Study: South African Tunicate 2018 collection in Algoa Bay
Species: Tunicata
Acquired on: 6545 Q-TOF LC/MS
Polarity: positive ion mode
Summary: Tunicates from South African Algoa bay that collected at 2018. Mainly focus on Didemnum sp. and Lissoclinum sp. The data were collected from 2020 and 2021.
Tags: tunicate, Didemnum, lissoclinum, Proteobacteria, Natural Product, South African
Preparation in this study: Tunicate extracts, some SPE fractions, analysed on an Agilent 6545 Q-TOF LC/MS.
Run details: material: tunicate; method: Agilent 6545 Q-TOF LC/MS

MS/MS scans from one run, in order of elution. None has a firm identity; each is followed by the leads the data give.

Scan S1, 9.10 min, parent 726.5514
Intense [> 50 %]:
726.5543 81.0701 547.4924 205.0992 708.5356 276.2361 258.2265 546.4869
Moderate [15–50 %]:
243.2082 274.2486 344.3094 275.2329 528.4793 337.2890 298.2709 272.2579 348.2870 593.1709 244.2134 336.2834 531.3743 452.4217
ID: A weak lead: HexCer 35:3;O3, C41H75NO9, [M+H]+.

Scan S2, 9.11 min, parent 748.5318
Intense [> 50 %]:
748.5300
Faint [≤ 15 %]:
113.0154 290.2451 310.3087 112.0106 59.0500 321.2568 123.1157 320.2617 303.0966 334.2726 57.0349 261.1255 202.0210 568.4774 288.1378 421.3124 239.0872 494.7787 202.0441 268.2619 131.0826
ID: Ion formula probably C41H75NNaO9+. A better scan would help confirm this.

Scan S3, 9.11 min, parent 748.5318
Intense [> 50 %]:
320.2572 185.0418 [C6H10NaO5+] 748.5287 [precursor]
Moderate [15–50 %]:
321.2565 372.2795 70.0644 [C4H8N+] 113.0219 416.3429 494.3089 157.0451 321.2140 82.0377 112.0106 430.2619 244.0785 [C8H15NNaO6+] 115.0523 99.0793
Faint [≤ 15 %]:
69.0701 [C5H9+] 112.0500 59.0484 [C3H7O+] 125.0455 68.9921
ID: Likely the lipid HexCer 35:3;O3 (C41H75NO9, [M+Na]+). A better scan would help confirm this. Estimated probability 0.71.

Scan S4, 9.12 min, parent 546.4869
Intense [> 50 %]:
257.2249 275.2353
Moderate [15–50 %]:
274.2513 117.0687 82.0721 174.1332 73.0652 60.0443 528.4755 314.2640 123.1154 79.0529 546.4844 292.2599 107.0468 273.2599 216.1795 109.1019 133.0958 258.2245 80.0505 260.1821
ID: Ion formula probably C35H64NO3+.

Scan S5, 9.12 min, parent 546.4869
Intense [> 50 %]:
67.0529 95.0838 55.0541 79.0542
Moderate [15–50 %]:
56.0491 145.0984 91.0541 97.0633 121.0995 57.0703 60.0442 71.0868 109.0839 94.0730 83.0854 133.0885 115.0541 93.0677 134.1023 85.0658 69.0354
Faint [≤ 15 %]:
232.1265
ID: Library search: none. Formula: undetermined. Low-mass fragments fit 115.0541 C9H7+, 91.0541 C7H7+, 83.0854 C6H11+, 79.0542 C6H7+, 60.0442 C2H6NO+, 57.0703 C4H9+, 56.0491 C3H6N+, 55.0541 C4H7+.

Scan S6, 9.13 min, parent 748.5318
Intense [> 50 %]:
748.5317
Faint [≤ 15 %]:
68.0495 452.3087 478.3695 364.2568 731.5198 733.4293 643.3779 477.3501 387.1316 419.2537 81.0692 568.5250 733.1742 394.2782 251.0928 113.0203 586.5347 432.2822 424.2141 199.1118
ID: Ion formula probably C41H75NNaO9+. A better scan would help confirm this.

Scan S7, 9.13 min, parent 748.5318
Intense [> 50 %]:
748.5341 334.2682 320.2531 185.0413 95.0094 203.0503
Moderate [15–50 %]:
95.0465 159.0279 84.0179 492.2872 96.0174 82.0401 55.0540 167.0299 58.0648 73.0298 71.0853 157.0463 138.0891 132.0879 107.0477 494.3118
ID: Ion formula probably C41H75NNaO9+. A better scan would help confirm this.

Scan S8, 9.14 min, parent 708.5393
Intense [> 50 %]:
67.0542 [C5H7+] 81.0703 [C6H9+] 82.0725 95.0841 93.0684 105.0686
Moderate [15–50 %]:
83.0859 [C6H11+] 109.1019 [C8H13+] 56.0496 [C3H6N+] 57.0698 [C4H9+] 275.2565 [C16H35O3+] 123.1164 [C9H15+] 119.0854 [C9H11+] 97.0642 [C6H9O+] 100.1095 107.0859 [C8H11+] 145.0998 120.0804 [C8H10N+] 97.0290 [C5H5O2+] 131.0870 135.1164 [C10H15+] 121.0897
ID: C41H74NO8+; most likely C41H75NO9 as [M+H-H2O]+. No structure assigned. A better scan would help confirm this. Estimated probability 0.84.
